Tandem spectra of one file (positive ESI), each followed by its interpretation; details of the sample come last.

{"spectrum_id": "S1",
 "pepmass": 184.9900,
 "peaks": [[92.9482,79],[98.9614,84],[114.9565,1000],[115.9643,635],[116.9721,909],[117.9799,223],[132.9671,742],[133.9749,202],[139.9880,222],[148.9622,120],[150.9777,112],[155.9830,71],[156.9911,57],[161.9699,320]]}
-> Likely inorganic or metal-containing ion. RT = 11.6 min

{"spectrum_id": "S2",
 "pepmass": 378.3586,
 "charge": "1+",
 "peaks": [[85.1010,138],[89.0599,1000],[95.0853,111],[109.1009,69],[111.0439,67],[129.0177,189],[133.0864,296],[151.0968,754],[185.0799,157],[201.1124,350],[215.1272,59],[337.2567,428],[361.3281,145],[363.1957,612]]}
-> Ion C21H48NO4+, likely [M+NH4]+ of C21H44O4; structure open. Class: Organooxygen compounds. RT = 11.6 min.
Assigned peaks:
- 85.1010: C6H13+
- 95.0853: C7H11+
- 109.1009: C8H13+
- 151.0968: C6H15O4+
Candidates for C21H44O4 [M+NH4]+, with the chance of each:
- 2-[2-(2-pentadecoxyethoxy)ethoxy]ethanol, CCCCCCCCCCCCCCCOCCOCCOCCO 46%
- something else 54%

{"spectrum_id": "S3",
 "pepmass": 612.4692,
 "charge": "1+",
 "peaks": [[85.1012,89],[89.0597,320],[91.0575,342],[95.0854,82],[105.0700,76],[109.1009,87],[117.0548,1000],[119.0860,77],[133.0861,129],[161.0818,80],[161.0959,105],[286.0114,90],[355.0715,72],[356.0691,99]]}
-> Ion C31H66NO10+, likely [M+NH4]+ of C31H62O10; structure open. Class: Carboxylic acids and derivatives. A better scan would help confirm this. RT = 11.5 min.
Assigned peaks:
- 85.1012: C6H13+
- 89.0597: C4H9O2+
- 95.0854: C7H11+
- 105.0700: C8H9+
- 109.1009: C8H13+
- 117.0548: C5H9O3+
- 119.0860: C9H11+
- 133.0861: C6H13O3+
- 161.0818: C7H13O4+
- 161.0959: C11H13O+
Candidates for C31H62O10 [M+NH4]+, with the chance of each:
- CCCCCCCCCCCCCCOCCOCCOCCOCCOCCOCCOCCOCC(=O)OC (in silico) 16%
- something else 84%

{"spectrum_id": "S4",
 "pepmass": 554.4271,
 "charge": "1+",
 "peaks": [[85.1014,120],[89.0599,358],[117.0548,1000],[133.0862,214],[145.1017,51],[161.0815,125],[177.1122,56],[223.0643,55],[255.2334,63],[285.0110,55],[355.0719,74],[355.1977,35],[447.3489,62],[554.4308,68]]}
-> [M+NH4]+ of C28H56O9; a weak lead is CCCCCCCCCCCCCOCCOCCOCCOCCOCCOCCOCC(=O)OC or something close to it. Class: Carboxylic acids and derivatives. RT = 11.3 min.
Assigned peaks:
- 85.1014: C6H13+
- 89.0599: C4H9O2+
- 117.0548: C5H9O3+
- 133.0862: C6H13O3+
- 145.1017: C11H13+
- 161.0815: C7H13O4+
- 177.1122: C8H17O4+
- 554.4308: C28H60NO9+ precursor
Candidates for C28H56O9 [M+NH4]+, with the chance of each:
- CCCCCCCCCCCCCOCCOCCOCCOCCOCCOCCOCC(=O)OC 70%
- something else 30%

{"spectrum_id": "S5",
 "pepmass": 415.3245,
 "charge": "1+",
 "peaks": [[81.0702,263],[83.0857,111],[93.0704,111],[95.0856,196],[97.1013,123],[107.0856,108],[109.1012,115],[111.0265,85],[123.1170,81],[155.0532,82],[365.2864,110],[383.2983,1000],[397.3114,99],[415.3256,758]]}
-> Losses from the precursor: CH4O to 383.2983. Ranked ion formulas (unconfirmed): C24H47O3S+ 0.64. If C24H47O3S+: peaks explained: 383.2983 C23H43O2S+, 365.2864 C23H41OS+, 155.0532 C8H11OS+, 123.1170 C9H15+, 111.0265 C6H7S+, 109.1012 C8H13+, 107.0856 C8H11+, 97.1013 C7H13+, 95.0856 C7H11+, 93.0704 C7H9+, 83.0857 C6H11+, 81.0702 C6H9+. RT = 11.7 min

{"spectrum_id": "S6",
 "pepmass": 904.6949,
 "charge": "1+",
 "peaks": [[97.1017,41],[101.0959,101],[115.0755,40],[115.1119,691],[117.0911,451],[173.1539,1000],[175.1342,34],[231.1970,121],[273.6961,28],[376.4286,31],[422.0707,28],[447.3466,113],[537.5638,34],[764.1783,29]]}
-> Tentative composition C46H98NO15+. RT = 11.6 min.
Assigned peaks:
- 97.1017: C7H13+
- 101.0959: C6H13O+
- 115.0755: C6H11O2+
- 115.1119: C7H15O+
- 117.0911: C6H13O2+
- 173.1539: C10H21O2+
- 447.3466: C28H47O4+
Candidates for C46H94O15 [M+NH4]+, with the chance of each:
- CCCCOCC(C)OCC(C)OCC(C)OCC(C)OCC(C)OCC(C)OCC(C)OCC(C)OCC(C)OCC(C)OCC(C)OCC(C)OCC(C)OCC(C)O 43%
- CCCCOC(C)COC(C)COC(C)COC(C)COC(C)COC(C)COC(C)COC(C)COC(C)COC(C)COC(C)COC(C)COC(C)COC(C)CO 9%
- something else 48%

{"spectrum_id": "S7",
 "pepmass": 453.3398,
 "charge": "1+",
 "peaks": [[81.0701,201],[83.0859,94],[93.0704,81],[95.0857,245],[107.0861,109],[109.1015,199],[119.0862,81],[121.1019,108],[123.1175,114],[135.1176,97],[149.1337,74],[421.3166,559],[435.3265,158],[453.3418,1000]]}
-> Small ions: 135.1176 C10H15+, 123.1175 C9H15+, 121.1019 C9H13+, 119.0862 C9H11+, 109.1015 C8H13+, 107.0861 C8H11+, 95.0857 C7H11+, 93.0704 C7H9+, 83.0859 C6H11+, 81.0701 C6H9+. RT = 11.7 min

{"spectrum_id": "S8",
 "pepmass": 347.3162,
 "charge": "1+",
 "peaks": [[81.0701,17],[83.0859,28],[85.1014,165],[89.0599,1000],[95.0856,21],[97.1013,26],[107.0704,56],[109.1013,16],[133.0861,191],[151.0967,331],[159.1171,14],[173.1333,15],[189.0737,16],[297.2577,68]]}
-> [M+H]+ of C20H42O4; probably 2-[2-(2-tetradecoxyethoxy)ethoxy]ethanol, CCCCCCCCCCCCCCOCCOCCOCCO or a near isomer. Class: Organooxygen compounds. RT = 11.4 min.
Assigned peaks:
- 85.1014: C6H13+
- 107.0704: C4H11O3+
- 151.0967: C6H15O4+
Candidates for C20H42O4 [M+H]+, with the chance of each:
- 2-[2-(2-tetradecoxyethoxy)ethoxy]ethanol, CCCCCCCCCCCCCCOCCOCCOCCO 72%
- something else 28%

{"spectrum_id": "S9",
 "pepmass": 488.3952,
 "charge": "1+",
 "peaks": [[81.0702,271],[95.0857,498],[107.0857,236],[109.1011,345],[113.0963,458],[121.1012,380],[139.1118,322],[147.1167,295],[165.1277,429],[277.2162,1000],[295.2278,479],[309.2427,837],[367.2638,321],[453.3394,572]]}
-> Tentative composition C27H54NO6+. Another ion of the same compound would help confirm this. RT = 11.3 min.
Assigned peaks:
- 81.0702: C6H9+
- 95.0857: C7H11+
- 107.0857: C8H11+
- 109.1011: C8H13+
- 113.0963: C7H13O+
- 121.1012: C9H13+
- 139.1118: C9H15O+
- 147.1167: C11H15+
- 165.1277: C11H17O+

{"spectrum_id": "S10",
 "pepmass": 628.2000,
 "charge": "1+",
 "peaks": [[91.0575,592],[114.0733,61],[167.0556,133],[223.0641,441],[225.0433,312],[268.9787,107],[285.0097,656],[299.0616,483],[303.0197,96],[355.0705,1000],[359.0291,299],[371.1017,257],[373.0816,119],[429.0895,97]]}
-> Likely siloxane background ion. RT = 11.5 min

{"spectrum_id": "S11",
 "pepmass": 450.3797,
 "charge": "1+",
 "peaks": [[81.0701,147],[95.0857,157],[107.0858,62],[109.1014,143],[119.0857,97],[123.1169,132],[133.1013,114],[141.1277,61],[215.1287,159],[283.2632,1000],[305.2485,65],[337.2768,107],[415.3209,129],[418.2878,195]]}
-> The ion is C24H52NO6+. A better scan would help confirm this. RT = 11.5 min

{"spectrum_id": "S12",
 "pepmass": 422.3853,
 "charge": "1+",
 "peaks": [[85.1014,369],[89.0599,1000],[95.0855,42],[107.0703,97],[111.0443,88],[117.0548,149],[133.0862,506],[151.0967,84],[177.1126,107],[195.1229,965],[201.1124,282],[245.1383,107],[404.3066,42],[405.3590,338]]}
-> Losses from the precursor: NH3 to 405.3590. Small ions: 151.0967 C6H15O4+, 133.0862 C6H13O3+, 117.0548 C5H9O3+, 111.0443 C6H7O2+, 107.0703 C4H11O3+, 89.0599 C4H9O2+, 85.1014 C6H13+. RT = 11.4 min

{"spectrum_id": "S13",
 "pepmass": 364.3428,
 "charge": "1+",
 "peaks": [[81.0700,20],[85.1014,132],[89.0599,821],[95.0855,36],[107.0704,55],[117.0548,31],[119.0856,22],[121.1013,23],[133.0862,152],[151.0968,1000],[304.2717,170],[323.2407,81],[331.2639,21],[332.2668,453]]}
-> Ion C20H46NO4+, likely [M+NH4]+ of C20H42O4; structure open. Class: Organooxygen compounds. RT = 11.3 min.
Assigned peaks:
- 85.1014: C6H13+
- 107.0704: C4H11O3+
- 151.0968: C6H15O4+
Candidates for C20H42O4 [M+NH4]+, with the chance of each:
- 2-[2-(2-tetradecoxyethoxy)ethoxy]ethanol, CCCCCCCCCCCCCCOCCOCCOCCO 46%
- 2-[2-(2-tetradecan-2-yloxyethoxy)ethoxy]ethanol, CCCCCCCCCCCCC(C)OCCOCCOCCO 9%
- something else 45%

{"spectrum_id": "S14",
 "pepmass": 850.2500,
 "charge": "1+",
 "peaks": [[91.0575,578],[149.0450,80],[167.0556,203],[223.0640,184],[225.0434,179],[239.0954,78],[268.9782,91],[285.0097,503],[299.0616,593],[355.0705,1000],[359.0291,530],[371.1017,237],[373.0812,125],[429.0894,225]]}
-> Likely siloxane background ion. RT = 11.6 min

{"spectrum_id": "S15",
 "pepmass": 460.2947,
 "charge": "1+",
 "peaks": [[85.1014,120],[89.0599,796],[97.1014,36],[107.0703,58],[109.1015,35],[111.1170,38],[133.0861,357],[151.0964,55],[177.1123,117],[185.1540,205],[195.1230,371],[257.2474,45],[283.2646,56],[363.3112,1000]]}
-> [M+NH4]+ of C20H42O8S; probably CCCCCCCCCCCCOCCOCCOCCOCCOS(=O)(=O)O or a near isomer. Class: Organic sulfuric acids and derivatives. RT = 11.6 min.
Assigned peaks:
- 85.1014: C6H13+
- 89.0599: C4H9O2+
- 107.0703: C4H11O3+
- 133.0861: C6H13O3+
- 151.0964: C6H15O4+
- 177.1123: C8H17O4+
- 185.1540: C11H21O2+
- 195.1230: C8H19O5+
- 257.2474: C16H33O2+
- 283.2646: C18H35O2+
- 363.3112: C20H43O5+ (H3NO3S lost)
Candidates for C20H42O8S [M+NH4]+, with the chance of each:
- CCCCCCCCCCCCOCCOCCOCCOCCOS(=O)(=O)O 75%
- something else 25%

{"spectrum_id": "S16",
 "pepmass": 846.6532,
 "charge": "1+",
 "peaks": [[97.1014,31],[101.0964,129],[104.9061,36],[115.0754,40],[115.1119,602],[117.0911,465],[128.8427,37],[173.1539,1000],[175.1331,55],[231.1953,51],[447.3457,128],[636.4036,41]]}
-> Ion C43H92NO14+, likely [M+NH4]+ of C43H88O14; structure open. Class: Organooxygen compounds. RT = 11.5 min.
Assigned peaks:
- 101.0964: C6H13O+
- 115.1119: C7H15O+
- 117.0911: C6H13O2+
- 173.1539: C10H21O2+
- 175.1331: C9H19O3+
- 231.1953: C13H27O3+
Candidates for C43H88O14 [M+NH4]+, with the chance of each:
- CCCCOCC(C)OCC(C)OCC(C)OCC(C)OCC(C)OCC(C)OCC(C)OCC(C)OCC(C)OCC(C)OCC(C)OCC(C)OCC(C)O (in silico) 17%
- CCCCOC(C)COC(C)COC(C)COC(C)COC(C)COC(C)COC(C)COC(C)COC(C)COC(C)COC(C)COC(C)COC(C)CO 9%
- something else 74%

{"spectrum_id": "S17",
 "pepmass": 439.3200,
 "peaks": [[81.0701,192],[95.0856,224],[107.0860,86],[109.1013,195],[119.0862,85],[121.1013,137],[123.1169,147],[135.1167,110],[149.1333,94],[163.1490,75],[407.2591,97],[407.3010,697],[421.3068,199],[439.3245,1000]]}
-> Small ions: 163.1490 C12H19+, 149.1333 C11H17+, 135.1167 C10H15+, 123.1169 C9H15+, 121.1013 C9H13+, 119.0862 C9H11+, 109.1013 C8H13+, 107.0860 C8H11+, 95.0856 C7H11+, 81.0701 C6H9+. RT = 11.5 min

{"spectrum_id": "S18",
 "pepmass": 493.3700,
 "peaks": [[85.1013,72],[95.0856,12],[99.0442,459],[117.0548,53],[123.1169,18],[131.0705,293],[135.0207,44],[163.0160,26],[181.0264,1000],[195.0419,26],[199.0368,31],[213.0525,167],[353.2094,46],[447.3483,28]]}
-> Small ions: 131.0705 C6H11O3+, 117.0548 C5H9O3+, 99.0442 C5H7O2+, 85.1013 C6H13+. RT = 11.4 min

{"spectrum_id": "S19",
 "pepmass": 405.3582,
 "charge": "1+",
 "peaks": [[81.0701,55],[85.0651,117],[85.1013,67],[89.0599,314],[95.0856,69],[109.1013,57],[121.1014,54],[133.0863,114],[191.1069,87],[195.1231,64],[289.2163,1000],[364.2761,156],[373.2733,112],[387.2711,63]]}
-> Ion C23H49O5+, likely [M+H]+ of C23H48O5; structure open. Some main peaks are unassigned, so the spectrum may be mixed. RT = 11.6 min

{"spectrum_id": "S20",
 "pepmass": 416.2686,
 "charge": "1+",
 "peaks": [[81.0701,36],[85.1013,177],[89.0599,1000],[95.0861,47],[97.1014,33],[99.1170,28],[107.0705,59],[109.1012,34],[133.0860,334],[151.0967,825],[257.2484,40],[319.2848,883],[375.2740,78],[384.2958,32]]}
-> [M+NH4]+ of C18H38O7S; a weak lead is 2-[2-(2-dodecoxyethoxy)ethoxy]ethyl hydrogen sulfate, CCCCCCCCCCCCOCCOCCOCCOS(=O)(=O)O or something close to it. Class: Organic sulfuric acids and derivatives. RT = 11.4 min.
Assigned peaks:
- 85.1013: C6H13+
- 89.0599: C4H9O2+
- 95.0861: C7H11+
- 107.0705: C4H11O3+
- 133.0860: C6H13O3+
- 151.0967: C6H15O4+
- 257.2484: C16H33O2+
- 319.2848: C18H39O4+ (H3NO3S lost)
Candidates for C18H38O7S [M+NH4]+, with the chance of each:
- 2-[2-(2-dodecoxyethoxy)ethoxy]ethyl hydrogen sulfate, CCCCCCCCCCCCOCCOCCOCCOS(=O)(=O)O 70%
- something else 30%

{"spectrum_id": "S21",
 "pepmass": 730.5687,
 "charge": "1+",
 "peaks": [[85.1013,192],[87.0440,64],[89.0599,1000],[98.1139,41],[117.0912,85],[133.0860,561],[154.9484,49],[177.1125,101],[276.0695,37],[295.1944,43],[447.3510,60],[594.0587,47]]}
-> [M+NH4]+ of C37H76O12; a weak lead is CCCCCCCCCCCCCCCOCCOCCOCCOCCOCCOCCOCCOCCOCCOCCOCCO or something close to it. Class: Organooxygen compounds. RT = 11.5 min.
Assigned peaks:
- 85.1013: C6H13+
- 87.0440: C4H7O2+
- 89.0599: C4H9O2+
- 117.0912: C6H13O2+
- 133.0860: C6H13O3+
- 177.1125: C8H17O4+
Candidates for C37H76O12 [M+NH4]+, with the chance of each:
- CCCCCCCCCCCCCCCOCCOCCOCCOCCOCCOCCOCCOCCOCCOCCOCCO 41%
- something else 59%

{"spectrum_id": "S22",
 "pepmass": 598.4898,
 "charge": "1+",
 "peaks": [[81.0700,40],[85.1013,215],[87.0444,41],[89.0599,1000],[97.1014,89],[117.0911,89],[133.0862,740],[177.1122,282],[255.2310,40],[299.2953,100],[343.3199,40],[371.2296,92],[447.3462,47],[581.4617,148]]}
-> [M+NH4]+ of C31H64O9; a weak lead is CCCCCCCCCCCCCCCOCCOCCOCCOCCOCCOCCOCCOCCO or something close to it. Class: Organooxygen compounds. RT = 11.6 min.
Assigned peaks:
- 81.0700: C6H9+
- 85.1013: C6H13+
- 87.0444: C4H7O2+
- 97.1014: C7H13+
- 117.0911: C6H13O2+
- 299.2953: C19H39O2+
- 371.2296: C16H35O9+
- 581.4617: C31H65O9+ (NH3 lost)
Candidates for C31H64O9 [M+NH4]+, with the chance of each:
- CCCCCCCCCCCCCCCOCCOCCOCCOCCOCCOCCOCCOCCO 67%
- something else 33%

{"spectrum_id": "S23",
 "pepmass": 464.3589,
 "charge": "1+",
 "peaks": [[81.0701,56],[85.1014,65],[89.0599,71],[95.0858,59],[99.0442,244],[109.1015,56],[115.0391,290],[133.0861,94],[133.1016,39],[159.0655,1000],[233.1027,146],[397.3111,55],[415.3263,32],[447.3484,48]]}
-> Ion C24H50NO7+, likely [M+NH4]+ of C24H46O7; structure open. RT = 11.4 min.
Assigned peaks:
- 81.0701: C6H9+
- 85.1014: C6H13+
- 95.0858: C7H11+
- 99.0442: C5H7O2+
- 109.1015: C8H13+
- 115.0391: C5H7O3+
- 159.0655: C7H11O4+
- 233.1027: C10H17O6+

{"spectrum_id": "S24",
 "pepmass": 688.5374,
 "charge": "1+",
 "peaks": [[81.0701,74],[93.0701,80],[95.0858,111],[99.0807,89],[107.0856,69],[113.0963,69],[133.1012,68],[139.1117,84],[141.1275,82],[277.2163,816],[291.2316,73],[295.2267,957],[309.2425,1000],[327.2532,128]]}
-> Ranked ion formulas (unconfirmed): C38H74NO9+ 0.83. Top candidate: [M+H]+ of C38H73NO9. If C38H74NO9+: fragment formulas: 327.2532 C19H35O4+, 309.2425 C19H33O3+, 295.2267 C18H31O3+, 291.2316 C19H31O2+, 277.2163 C18H29O2+, 141.1275 C9H17O+, 139.1117 C9H15O+, 133.1012 C10H13+, 113.0963 C7H13O+, 107.0856 C8H11+, 99.0807 C6H11O+, 95.0858 C7H11+, 93.0701 C7H9+, 81.0701 C6H9+. RT = 11.5 min

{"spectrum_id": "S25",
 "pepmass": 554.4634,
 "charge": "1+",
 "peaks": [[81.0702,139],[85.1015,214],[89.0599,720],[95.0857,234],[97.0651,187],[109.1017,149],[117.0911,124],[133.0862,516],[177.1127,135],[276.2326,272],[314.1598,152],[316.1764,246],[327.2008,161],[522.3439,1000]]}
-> Tentative composition C29H64NO8+. RT = 11.4 min.
Assigned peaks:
- 81.0702: C6H9+
- 85.1015: C6H13+
- 95.0857: C7H11+
- 97.0651: C6H9O+
- 109.1017: C8H13+
- 117.0911: C6H13O2+
- 276.2326: C18H30NO+
- 327.2008: C14H31O8+

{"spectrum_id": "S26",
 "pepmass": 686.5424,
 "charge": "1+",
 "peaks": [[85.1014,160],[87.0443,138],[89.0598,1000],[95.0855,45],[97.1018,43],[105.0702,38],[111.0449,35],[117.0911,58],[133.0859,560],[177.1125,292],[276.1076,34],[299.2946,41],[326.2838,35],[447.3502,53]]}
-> [M+NH4]+ of C35H72O11; a weak lead is CCCCCCCCCCCCCCCOCCOCCOCCOCCOCCOCCOCCOCCOCCOCCO or something close to it. Class: Organooxygen compounds. RT = 11.5 min.
Assigned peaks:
- 85.1014: C6H13+
- 87.0443: C4H7O2+
- 89.0598: C4H9O2+
- 95.0855: C7H11+
- 97.1018: C7H13+
- 117.0911: C6H13O2+
- 133.0859: C6H13O3+
- 177.1125: C8H17O4+
- 299.2946: C19H39O2+
Candidates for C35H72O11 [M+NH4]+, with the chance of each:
- CCCCCCCCCCCCCCCOCCOCCOCCOCCOCCOCCOCCOCCOCCOCCO 62%
- something else 38%

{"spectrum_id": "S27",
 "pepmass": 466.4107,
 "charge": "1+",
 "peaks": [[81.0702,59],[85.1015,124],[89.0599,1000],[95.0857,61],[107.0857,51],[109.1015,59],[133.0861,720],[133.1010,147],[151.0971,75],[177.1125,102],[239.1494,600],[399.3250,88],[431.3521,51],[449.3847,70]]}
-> [M+NH4]+ of C25H52O6; a weak lead is CCCCCCCCCCCCCCCOCCOCCOCCOCCOCCO or something close to it. Class: Organooxygen compounds. RT = 11.5 min.
Assigned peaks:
- 81.0702: C6H9+
- 85.1015: C6H13+
- 95.0857: C7H11+
- 107.0857: C8H11+
- 109.1015: C8H13+
- 133.1010: C10H13+
- 151.0971: C6H15O4+
- 239.1494: C10H23O6+
- 449.3847: C25H53O6+ (NH3 lost)
Candidates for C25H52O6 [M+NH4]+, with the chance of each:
- CCCCCCCCCCCCCCCOCCOCCOCCOCCOCCO 34%
- something else 66%

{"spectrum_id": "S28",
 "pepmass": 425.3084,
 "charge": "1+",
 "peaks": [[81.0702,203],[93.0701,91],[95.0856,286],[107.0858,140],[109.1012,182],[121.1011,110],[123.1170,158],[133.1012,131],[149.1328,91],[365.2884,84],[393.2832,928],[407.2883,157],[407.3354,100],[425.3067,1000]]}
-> Losses from the precursor: CH4O to 393.2832. Small ions: 149.1328 C11H17+, 133.1012 C10H13+, 123.1170 C9H15+, 121.1011 C9H13+, 109.1012 C8H13+, 107.0858 C8H11+, 95.0856 C7H11+, 93.0701 C7H9+, 81.0702 C6H9+. Ranked ion formulas (unconfirmed): C25H45O3S+ 0.44. RT = 11.5 min

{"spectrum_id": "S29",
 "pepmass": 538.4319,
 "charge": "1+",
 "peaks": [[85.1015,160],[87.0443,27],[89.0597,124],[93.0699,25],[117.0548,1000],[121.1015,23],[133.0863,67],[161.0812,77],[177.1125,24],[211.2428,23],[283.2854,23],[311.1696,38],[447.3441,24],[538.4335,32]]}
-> [M+NH4]+ of C28H56O8; a weak lead is CCCCCCCCCCCCCCCOCCOCCOCCOCCOCCOCC(=O)OC or something close to it. Class: Carboxylic acids and derivatives. RT = 11.6 min.
Assigned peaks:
- 85.1015: C6H13+
- 117.0548: C5H9O3+
- 161.0812: C7H13O4+
- 538.4335: C28H60NO8+ precursor
Candidates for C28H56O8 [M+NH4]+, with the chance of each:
- CCCCCCCCCCCCCCCOCCOCCOCCOCCOCCOCC(=O)OC 39%
- something else 61%

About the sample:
Source given for the study: environmental samples
Mass spectrometer: Q Exactive
Material: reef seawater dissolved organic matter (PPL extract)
Extract: solid-phase extraction (PPL)
Setting: coral reef, Moorea
Data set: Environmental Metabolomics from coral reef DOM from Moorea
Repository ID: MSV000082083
